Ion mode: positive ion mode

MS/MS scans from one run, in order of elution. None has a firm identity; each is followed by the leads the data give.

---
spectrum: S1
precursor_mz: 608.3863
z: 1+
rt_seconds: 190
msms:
  56.0501: 20
  70.0655: 289
  72.0811: 120
  73.0653: 23
  74.0603: 23
  84.0445: 61
  84.0810: 72
  86.0965: 200
  87.0441: 138  # C4H7O2+
  89.0598: 999  # C4H9O2+
  102.0551: 38
  107.0703: 30
  110.0713: 43
  120.0808: 50
  129.1024: 87
  131.0704: 36
  133.0860: 657  # C6H13O3+
  136.0758: 25
  177.1124: 182  # C8H17O4+
  221.1390: 21
  447.3476: 37
  591.3561: 22
Best ion formula, uncertain: C26H58NO14+. (p = 0.78)

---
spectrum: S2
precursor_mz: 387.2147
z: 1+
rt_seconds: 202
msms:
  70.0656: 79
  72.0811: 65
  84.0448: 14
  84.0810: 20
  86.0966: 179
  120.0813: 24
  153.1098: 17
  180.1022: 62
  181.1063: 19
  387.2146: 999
Low-mass fragments fit 120.0813 C8H10N+, 86.0966 C5H12N+, 84.0810 C5H10N+, 84.0448 C4H6NO+, 72.0811 C4H10N+, 70.0656 C4H8N+. Commonly read as 86.0966 (leucine or isoleucine immonium), 70.0656 (proline immonium), though other structures fit.

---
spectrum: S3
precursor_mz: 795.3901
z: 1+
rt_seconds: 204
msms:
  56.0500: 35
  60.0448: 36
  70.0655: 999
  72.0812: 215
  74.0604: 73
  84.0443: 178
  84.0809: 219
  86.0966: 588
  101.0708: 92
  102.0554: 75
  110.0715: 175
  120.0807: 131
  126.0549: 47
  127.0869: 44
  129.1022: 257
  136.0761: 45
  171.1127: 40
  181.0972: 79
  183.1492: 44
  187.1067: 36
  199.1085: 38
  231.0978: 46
Low-mass fragments fit 120.0807 C8H10N+, 102.0554 C4H8NO2+, 101.0708 C4H9N2O+, 86.0966 C5H12N+, 84.0809 C5H10N+, 84.0443 C4H6NO+, 74.0604 C3H8NO+, 72.0812 C4H10N+, 70.0655 C4H8N+. Commonly read as 86.0966 (leucine or isoleucine immonium), 84.0809 (lysine or pipecolate immonium), 84.0443 (glutamate or glutamine fragment), though other structures fit.

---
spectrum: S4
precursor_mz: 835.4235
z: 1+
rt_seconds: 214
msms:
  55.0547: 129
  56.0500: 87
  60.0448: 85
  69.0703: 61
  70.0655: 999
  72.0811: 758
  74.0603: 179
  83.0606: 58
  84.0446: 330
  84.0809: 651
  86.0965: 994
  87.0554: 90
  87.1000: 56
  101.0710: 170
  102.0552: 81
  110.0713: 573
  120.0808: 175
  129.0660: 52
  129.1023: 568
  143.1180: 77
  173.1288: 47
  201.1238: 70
Low-mass fragments fit 143.1180 C7H15N2O+, 129.1023 C6H13N2O+, 129.0660 C5H9N2O2+, 120.0808 C8H10N+, 110.0713 C5H8N3+, 102.0552 C4H8NO2+, 101.0710 C4H9N2O+, 87.0554 C3H7N2O+, 86.0965 C5H12N+, 84.0809 C5H10N+, 84.0446 C4H6NO+, 83.0606 C4H7N2+, 74.0603 C3H8NO+, 72.0811 C4H10N+, 70.0655 C4H8N+, 69.0703 C5H9+, 60.0448 C2H6NO+, 56.0500 C3H6N+, 55.0547 C4H7+. Commonly read as 120.0808 (phenylalanine immonium), 110.0713 (histidine immonium), 86.0965 (leucine or isoleucine immonium), though other structures fit.

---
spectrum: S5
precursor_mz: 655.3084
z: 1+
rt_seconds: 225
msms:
  70.0655: 31
  86.0966: 586  # C5H12N+
  120.0809: 999  # C8H10N+
  121.0843: 44
  143.1180: 165  # C7H15N2O+
  171.1128: 36
  177.1024: 470  # C10H13N2O+
  205.0973: 435  # C11H13N2O2+
  217.0974: 36
  233.1652: 49  # C14H21N2O+
  245.1649: 127  # C15H21N2O+
  261.1594: 35
  262.1186: 627  # C13H16N3O3+
  263.1221: 50
  273.1597: 103  # C16H21N2O2+
  279.1487: 39
  281.1130: 201  # C13H17N2O5+
  329.1975: 40
  330.1811: 51  # C18H24N3O3+
  347.2082: 236
  375.2034: 110
  494.2770: 63
Tentatively CC(C)CC(NC(=O)CNC(=O)C(Cc1ccccc1)NC(=O)CN)C(=O)NC(Cc1ccccc1)C(=O)NC(CC(=O)O)C(=O)O or a related isomer (C32H42N6O9, [M+H]+). Class: Polypeptides. (p = 0.52).
Chance of each structure for C32H42N6O9 [M+H]+: 35% CC(C)CC(NC(=O)CNC(=O)C(Cc1ccccc1)NC(=O)CN)C(=O)NC(Cc1ccccc1)C(=O)NC(CC(=O)O)C(=O)O; 3% CCC(C)C(NC(=O)CNC(=O)C(Cc1ccccc1)NC(=O)CN)C(=O)NC(Cc1ccccc1)C(=O)NC(CC(=O)O)C(=O)O (in silico); 62% none of these

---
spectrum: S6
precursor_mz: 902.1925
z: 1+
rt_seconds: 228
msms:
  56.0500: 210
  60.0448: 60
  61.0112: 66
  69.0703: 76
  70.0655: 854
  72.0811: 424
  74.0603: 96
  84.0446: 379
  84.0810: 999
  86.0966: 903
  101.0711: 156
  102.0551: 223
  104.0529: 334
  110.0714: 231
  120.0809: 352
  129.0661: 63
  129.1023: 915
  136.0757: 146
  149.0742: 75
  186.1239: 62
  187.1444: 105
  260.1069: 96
Low-mass fragments fit 129.1023 C6H13N2O+, 129.0661 C5H9N2O2+, 120.0809 C8H10N+, 110.0714 C5H8N3+, 102.0551 C4H8NO2+, 101.0711 C4H9N2O+, 86.0966 C5H12N+, 84.0810 C5H10N+, 84.0446 C4H6NO+, 74.0603 C3H8NO+, 72.0811 C4H10N+, 70.0655 C4H8N+, 69.0703 C5H9+, 60.0448 C2H6NO+, 56.0500 C3H6N+. Commonly read as 120.0809 (phenylalanine immonium), 110.0714 (histidine immonium), 86.0966 (leucine or isoleucine immonium), though other structures fit.

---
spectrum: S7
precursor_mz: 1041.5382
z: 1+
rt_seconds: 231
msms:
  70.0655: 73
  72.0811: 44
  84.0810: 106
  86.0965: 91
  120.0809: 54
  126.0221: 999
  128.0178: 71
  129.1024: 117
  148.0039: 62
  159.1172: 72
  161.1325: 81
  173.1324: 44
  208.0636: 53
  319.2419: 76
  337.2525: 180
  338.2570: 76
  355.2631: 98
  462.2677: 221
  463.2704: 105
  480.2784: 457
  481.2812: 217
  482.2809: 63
Low-mass fragments fit 161.1325 C12H17+, 159.1172 C12H15+, 129.1024 C6H13N2O+, 120.0809 C8H10N+, 86.0965 C5H12N+, 84.0810 C5H10N+, 70.0655 C4H8N+.

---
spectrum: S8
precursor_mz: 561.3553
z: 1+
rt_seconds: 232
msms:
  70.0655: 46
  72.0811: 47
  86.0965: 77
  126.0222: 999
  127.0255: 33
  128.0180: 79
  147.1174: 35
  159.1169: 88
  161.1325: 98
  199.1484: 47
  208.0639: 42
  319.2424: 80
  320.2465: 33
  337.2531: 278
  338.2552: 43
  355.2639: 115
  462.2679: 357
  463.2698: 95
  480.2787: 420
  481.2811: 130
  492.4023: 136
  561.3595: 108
Low-mass fragments fit 161.1325 C12H17+, 159.1169 C12H15+, 86.0965 C5H12N+.

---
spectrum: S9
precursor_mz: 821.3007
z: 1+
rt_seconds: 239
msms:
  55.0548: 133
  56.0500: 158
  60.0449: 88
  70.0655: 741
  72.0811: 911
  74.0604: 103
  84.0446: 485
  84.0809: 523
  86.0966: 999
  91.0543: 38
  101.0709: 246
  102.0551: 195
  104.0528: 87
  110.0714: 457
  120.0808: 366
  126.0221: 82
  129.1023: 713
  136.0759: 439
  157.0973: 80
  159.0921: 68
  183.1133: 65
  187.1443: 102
Low-mass fragments fit 159.0921 C10H11N2+, 157.0973 C7H13N2O2+, 136.0759 C8H10NO+, 129.1023 C6H13N2O+, 120.0808 C8H10N+, 110.0714 C5H8N3+, 102.0551 C4H8NO2+, 101.0709 C4H9N2O+, 86.0966 C5H12N+, 84.0809 C5H10N+, 84.0446 C4H6NO+, 74.0604 C3H8NO+, 72.0811 C4H10N+, 70.0655 C4H8N+, 60.0449 C2H6NO+, 56.0500 C3H6N+, 55.0548 C4H7+. Commonly read as 136.0759 (tyrosine immonium), 120.0808 (phenylalanine immonium), 110.0714 (histidine immonium), though other structures fit.

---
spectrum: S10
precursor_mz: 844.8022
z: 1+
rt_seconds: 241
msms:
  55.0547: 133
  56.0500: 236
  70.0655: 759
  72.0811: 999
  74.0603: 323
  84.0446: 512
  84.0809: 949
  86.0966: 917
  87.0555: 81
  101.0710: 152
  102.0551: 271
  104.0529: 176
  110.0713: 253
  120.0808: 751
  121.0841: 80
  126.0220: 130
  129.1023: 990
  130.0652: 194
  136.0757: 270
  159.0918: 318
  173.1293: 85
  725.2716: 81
Low-mass fragments fit 159.0918 C10H11N2+, 130.0652 C9H8N+, 129.1023 C6H13N2O+, 120.0808 C8H10N+, 110.0713 C5H8N3+, 102.0551 C4H8NO2+, 101.0710 C4H9N2O+, 87.0555 C3H7N2O+, 86.0966 C5H12N+, 84.0809 C5H10N+, 84.0446 C4H6NO+, 74.0603 C3H8NO+, 72.0811 C4H10N+, 70.0655 C4H8N+, 56.0500 C3H6N+, 55.0547 C4H7+. Commonly read as 159.0918 (tryptophan immonium), 130.0652 (indole methylene), 120.0808 (phenylalanine immonium), though other structures fit.

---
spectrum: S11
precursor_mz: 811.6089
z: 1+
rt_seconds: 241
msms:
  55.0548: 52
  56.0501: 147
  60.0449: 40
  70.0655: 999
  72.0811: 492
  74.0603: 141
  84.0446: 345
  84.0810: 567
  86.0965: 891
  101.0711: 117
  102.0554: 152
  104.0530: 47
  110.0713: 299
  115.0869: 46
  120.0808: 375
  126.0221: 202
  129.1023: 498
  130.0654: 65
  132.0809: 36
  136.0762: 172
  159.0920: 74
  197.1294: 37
Low-mass fragments fit 159.0920 C10H11N2+, 136.0762 C8H10NO+, 130.0654 C9H8N+, 129.1023 C6H13N2O+, 120.0808 C8H10N+, 110.0713 C5H8N3+, 102.0554 C4H8NO2+, 101.0711 C4H9N2O+, 86.0965 C5H12N+, 84.0810 C5H10N+, 84.0446 C4H6NO+, 74.0603 C3H8NO+, 72.0811 C4H10N+, 70.0655 C4H8N+, 56.0501 C3H6N+, 55.0548 C4H7+. Commonly read as 136.0762 (tyrosine immonium), 120.0808 (phenylalanine immonium), 110.0713 (histidine immonium), though other structures fit.

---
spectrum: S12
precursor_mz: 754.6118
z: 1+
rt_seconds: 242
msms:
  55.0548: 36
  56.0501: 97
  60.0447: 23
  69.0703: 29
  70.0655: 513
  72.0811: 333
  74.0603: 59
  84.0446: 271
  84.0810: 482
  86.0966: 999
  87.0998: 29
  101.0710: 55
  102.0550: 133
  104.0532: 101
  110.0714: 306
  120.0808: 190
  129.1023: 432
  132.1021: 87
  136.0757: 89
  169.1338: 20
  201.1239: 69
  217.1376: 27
Low-mass fragments fit 136.0757 C8H10NO+, 132.1021 C6H14NO2+, 129.1023 C6H13N2O+, 120.0808 C8H10N+, 110.0714 C5H8N3+, 102.0550 C4H8NO2+, 101.0710 C4H9N2O+, 86.0966 C5H12N+, 84.0810 C5H10N+, 84.0446 C4H6NO+, 74.0603 C3H8NO+, 72.0811 C4H10N+, 70.0655 C4H8N+, 56.0501 C3H6N+. Commonly read as 120.0808 (phenylalanine immonium), 110.0714 (histidine immonium), 86.0966 (leucine or isoleucine immonium), though other structures fit.

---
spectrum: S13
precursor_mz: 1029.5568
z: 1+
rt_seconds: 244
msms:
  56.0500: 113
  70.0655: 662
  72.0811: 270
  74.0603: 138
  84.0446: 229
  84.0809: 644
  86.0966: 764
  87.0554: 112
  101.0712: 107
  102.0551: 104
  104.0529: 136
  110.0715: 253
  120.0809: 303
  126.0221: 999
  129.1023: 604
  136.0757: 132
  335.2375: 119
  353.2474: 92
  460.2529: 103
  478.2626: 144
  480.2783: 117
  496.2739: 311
Low-mass fragments fit 136.0757 C8H10NO+, 129.1023 C6H13N2O+, 120.0809 C8H10N+, 110.0715 C5H8N3+, 102.0551 C4H8NO2+, 101.0712 C4H9N2O+, 87.0554 C3H7N2O+, 86.0966 C5H12N+, 84.0809 C5H10N+, 84.0446 C4H6NO+, 74.0603 C3H8NO+, 72.0811 C4H10N+, 70.0655 C4H8N+, 56.0500 C3H6N+. Commonly read as 120.0809 (phenylalanine immonium), 110.0715 (histidine immonium), 86.0966 (leucine or isoleucine immonium), though other structures fit.

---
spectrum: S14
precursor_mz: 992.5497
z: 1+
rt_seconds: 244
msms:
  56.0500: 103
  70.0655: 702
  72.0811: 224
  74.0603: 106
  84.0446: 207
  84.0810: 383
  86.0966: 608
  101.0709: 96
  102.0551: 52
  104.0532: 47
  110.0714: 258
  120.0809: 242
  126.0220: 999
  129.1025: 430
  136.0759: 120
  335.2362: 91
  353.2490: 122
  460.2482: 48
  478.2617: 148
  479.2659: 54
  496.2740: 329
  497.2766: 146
Low-mass fragments fit 136.0759 C8H10NO+, 129.1025 C6H13N2O+, 120.0809 C8H10N+, 110.0714 C5H8N3+, 102.0551 C4H8NO2+, 101.0709 C4H9N2O+, 86.0966 C5H12N+, 84.0810 C5H10N+, 84.0446 C4H6NO+, 74.0603 C3H8NO+, 72.0811 C4H10N+, 70.0655 C4H8N+, 56.0500 C3H6N+. Commonly read as 120.0809 (phenylalanine immonium), 110.0714 (histidine immonium), 86.0966 (leucine or isoleucine immonium), though other structures fit.

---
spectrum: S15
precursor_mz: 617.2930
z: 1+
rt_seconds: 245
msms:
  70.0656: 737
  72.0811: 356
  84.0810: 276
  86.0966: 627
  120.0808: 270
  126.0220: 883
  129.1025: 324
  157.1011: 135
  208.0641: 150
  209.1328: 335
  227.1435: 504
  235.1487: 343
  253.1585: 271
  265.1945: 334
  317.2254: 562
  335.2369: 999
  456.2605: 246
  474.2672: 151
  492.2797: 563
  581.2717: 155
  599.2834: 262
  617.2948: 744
Losses from the precursor: H2O to 599.2834, 2 H2O to 581.2717. Low-mass fragments fit 157.1011 C12H13+, 129.1025 C6H13N2O+, 120.0808 C8H10N+, 86.0966 C5H12N+, 84.0810 C5H10N+, 72.0811 C4H10N+, 70.0656 C4H8N+. Commonly read as 120.0808 (phenylalanine immonium), 86.0966 (leucine or isoleucine immonium), 84.0810 (lysine or pipecolate immonium), though other structures fit. Formula candidates: C29H41N6O9+ (score 0.15, explains 100%).

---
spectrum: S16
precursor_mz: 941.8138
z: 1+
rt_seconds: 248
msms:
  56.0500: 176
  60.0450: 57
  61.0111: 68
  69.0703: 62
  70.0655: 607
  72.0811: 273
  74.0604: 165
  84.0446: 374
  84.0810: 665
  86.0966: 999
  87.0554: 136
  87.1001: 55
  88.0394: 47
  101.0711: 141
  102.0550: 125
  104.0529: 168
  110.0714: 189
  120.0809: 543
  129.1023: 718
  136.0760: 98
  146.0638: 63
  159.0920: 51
Low-mass fragments fit 159.0920 C10H11N2+, 136.0760 C8H10NO+, 129.1023 C6H13N2O+, 120.0809 C8H10N+, 110.0714 C5H8N3+, 102.0550 C4H8NO2+, 101.0711 C4H9N2O+, 87.0554 C3H7N2O+, 86.0966 C5H12N+, 84.0810 C5H10N+, 84.0446 C4H6NO+, 74.0604 C3H8NO+, 72.0811 C4H10N+, 70.0655 C4H8N+, 69.0703 C5H9+, 60.0450 C2H6NO+, 56.0500 C3H6N+. Commonly read as 120.0809 (phenylalanine immonium), 110.0714 (histidine immonium), 86.0966 (leucine or isoleucine immonium), though other structures fit.

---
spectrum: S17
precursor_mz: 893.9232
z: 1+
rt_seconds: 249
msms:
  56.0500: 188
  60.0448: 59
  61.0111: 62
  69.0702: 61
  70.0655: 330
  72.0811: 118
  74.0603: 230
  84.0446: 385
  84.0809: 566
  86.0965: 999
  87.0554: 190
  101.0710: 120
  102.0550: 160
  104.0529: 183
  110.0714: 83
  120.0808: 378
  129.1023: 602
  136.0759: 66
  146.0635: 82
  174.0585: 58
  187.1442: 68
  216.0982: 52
Low-mass fragments fit 136.0759 C8H10NO+, 129.1023 C6H13N2O+, 120.0808 C8H10N+, 110.0714 C5H8N3+, 102.0550 C4H8NO2+, 101.0710 C4H9N2O+, 87.0554 C3H7N2O+, 86.0965 C5H12N+, 84.0809 C5H10N+, 84.0446 C4H6NO+, 74.0603 C3H8NO+, 72.0811 C4H10N+, 70.0655 C4H8N+, 69.0702 C5H9+, 60.0448 C2H6NO+, 56.0500 C3H6N+. Commonly read as 120.0808 (phenylalanine immonium), 86.0965 (leucine or isoleucine immonium), 84.0809 (lysine or pipecolate immonium), though other structures fit.

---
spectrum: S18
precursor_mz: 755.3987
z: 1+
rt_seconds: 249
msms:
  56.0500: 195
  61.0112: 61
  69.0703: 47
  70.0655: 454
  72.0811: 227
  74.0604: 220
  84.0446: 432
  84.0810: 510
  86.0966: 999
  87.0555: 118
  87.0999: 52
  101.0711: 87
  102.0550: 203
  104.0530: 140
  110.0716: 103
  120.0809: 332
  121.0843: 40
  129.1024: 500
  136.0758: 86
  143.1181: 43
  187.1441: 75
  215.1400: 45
Low-mass fragments fit 136.0758 C8H10NO+, 129.1024 C6H13N2O+, 120.0809 C8H10N+, 102.0550 C4H8NO2+, 101.0711 C4H9N2O+, 87.0555 C3H7N2O+, 86.0966 C5H12N+, 84.0810 C5H10N+, 84.0446 C4H6NO+, 74.0604 C3H8NO+, 72.0811 C4H10N+, 70.0655 C4H8N+, 56.0500 C3H6N+. Commonly read as 120.0809 (phenylalanine immonium), 86.0966 (leucine or isoleucine immonium), 84.0810 (lysine or pipecolate immonium), though other structures fit.

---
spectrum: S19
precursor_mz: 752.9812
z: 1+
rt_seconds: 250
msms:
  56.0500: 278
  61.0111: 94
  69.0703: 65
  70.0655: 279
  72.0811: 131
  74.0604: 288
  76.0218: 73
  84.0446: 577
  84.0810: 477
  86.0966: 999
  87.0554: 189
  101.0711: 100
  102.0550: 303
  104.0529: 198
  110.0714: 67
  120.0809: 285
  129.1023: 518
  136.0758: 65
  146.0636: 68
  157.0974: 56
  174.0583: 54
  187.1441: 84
Low-mass fragments fit 157.0974 C7H13N2O2+, 136.0758 C8H10NO+, 129.1023 C6H13N2O+, 120.0809 C8H10N+, 110.0714 C5H8N3+, 102.0550 C4H8NO2+, 101.0711 C4H9N2O+, 87.0554 C3H7N2O+, 86.0966 C5H12N+, 84.0810 C5H10N+, 84.0446 C4H6NO+, 74.0604 C3H8NO+, 72.0811 C4H10N+, 70.0655 C4H8N+, 69.0703 C5H9+, 56.0500 C3H6N+. Commonly read as 120.0809 (phenylalanine immonium), 86.0966 (leucine or isoleucine immonium), 84.0810 (lysine or pipecolate immonium), though other structures fit.

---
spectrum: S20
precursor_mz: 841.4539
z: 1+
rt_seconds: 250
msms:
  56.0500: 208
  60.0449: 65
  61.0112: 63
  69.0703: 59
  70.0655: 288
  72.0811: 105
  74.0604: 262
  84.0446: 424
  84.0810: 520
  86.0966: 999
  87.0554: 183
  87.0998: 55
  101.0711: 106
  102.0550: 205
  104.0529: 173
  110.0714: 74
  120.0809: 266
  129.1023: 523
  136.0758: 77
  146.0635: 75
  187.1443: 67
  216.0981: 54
Low-mass fragments fit 136.0758 C8H10NO+, 129.1023 C6H13N2O+, 120.0809 C8H10N+, 110.0714 C5H8N3+, 102.0550 C4H8NO2+, 101.0711 C4H9N2O+, 87.0554 C3H7N2O+, 86.0966 C5H12N+, 84.0810 C5H10N+, 84.0446 C4H6NO+, 74.0604 C3H8NO+, 72.0811 C4H10N+, 70.0655 C4H8N+, 69.0703 C5H9+, 60.0449 C2H6NO+, 56.0500 C3H6N+. Commonly read as 120.0809 (phenylalanine immonium), 86.0966 (leucine or isoleucine immonium), 84.0810 (lysine or pipecolate immonium), though other structures fit.

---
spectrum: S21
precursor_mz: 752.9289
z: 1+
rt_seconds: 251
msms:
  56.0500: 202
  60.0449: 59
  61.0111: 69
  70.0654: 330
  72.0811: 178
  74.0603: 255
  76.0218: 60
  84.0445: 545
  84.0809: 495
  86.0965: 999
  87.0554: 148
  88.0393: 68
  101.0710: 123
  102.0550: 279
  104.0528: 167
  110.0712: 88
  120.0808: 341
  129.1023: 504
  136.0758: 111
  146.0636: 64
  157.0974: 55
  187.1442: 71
Low-mass fragments fit 157.0974 C7H13N2O2+, 136.0758 C8H10NO+, 129.1023 C6H13N2O+, 120.0808 C8H10N+, 110.0712 C5H8N3+, 102.0550 C4H8NO2+, 101.0710 C4H9N2O+, 88.0393 C3H6NO2+, 87.0554 C3H7N2O+, 86.0965 C5H12N+, 84.0809 C5H10N+, 84.0445 C4H6NO+, 74.0603 C3H8NO+, 72.0811 C4H10N+, 70.0654 C4H8N+, 60.0449 C2H6NO+, 56.0500 C3H6N+. Commonly read as 120.0808 (phenylalanine immonium), 86.0965 (leucine or isoleucine immonium), 84.0809 (lysine or pipecolate immonium), though other structures fit.

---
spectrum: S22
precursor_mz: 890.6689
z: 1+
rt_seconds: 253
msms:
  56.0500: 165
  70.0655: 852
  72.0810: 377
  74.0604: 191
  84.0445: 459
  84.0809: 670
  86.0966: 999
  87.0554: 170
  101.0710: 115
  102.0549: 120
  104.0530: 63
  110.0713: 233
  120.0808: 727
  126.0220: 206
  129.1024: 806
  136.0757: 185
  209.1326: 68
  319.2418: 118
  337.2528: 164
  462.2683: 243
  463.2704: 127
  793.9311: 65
Low-mass fragments fit 136.0757 C8H10NO+, 129.1024 C6H13N2O+, 120.0808 C8H10N+, 110.0713 C5H8N3+, 102.0549 C4H8NO2+, 101.0710 C4H9N2O+, 87.0554 C3H7N2O+, 86.0966 C5H12N+, 84.0809 C5H10N+, 84.0445 C4H6NO+, 74.0604 C3H8NO+, 72.0810 C4H10N+, 70.0655 C4H8N+, 56.0500 C3H6N+. Commonly read as 136.0757 (tyrosine immonium), 120.0808 (phenylalanine immonium), 110.0713 (histidine immonium), though other structures fit.
